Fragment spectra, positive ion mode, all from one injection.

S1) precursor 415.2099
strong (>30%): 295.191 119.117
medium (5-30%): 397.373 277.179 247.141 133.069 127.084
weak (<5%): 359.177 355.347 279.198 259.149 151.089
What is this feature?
Tentative composition C24H31O6+. A better scan would help confirm this. Some main peaks are unassigned, so the spectrum may be mixed. Observed at 693 s.

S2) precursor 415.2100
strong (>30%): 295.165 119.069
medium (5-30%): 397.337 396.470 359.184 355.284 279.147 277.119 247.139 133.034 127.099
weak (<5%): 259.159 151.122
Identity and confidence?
Tentative composition C24H31O6+. A better scan would help confirm this. Some main peaks are unassigned, so the spectrum may be mixed. Observed at 694 s.

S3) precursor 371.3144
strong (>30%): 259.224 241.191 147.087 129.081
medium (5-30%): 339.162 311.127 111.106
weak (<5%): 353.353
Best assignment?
Tentative composition C22H43O4+. A better scan would help confirm this. Some main peaks are unassigned, so the spectrum may be mixed. Observed at 695 s.

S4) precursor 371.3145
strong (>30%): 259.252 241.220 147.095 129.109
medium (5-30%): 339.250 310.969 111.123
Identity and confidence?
Tentative composition C22H43O4+. A better scan would help confirm this. Some main peaks are unassigned, so the spectrum may be mixed. Observed at 695 s.

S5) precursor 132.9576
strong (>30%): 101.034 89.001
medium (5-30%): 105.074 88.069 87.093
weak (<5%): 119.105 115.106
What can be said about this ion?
Likely inorganic or metal-containing ion. A better scan would help confirm this. Observed at 696 s.

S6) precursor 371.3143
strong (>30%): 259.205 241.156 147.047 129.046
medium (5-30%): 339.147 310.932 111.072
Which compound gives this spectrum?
Tentative composition C22H43O4+. A better scan would help confirm this. Some main peaks are unassigned, so the spectrum may be mixed. Observed at 696 s.

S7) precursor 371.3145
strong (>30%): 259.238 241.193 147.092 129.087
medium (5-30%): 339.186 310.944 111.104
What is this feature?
Tentative composition C22H43O4+. A better scan would help confirm this. Some main peaks are unassigned, so the spectrum may be mixed. Observed at 697 s.

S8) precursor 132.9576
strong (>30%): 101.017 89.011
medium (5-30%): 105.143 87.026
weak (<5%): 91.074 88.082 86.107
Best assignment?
Likely inorganic or metal-containing ion. A better scan would help confirm this. Observed at 699 s.

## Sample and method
Acquired on: LTQ Orbitrap Velos (Thermo Scientific)
Run type: pooled QC
Data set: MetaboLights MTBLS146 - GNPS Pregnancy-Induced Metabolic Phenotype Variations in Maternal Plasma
Keywords: Homo sapiens
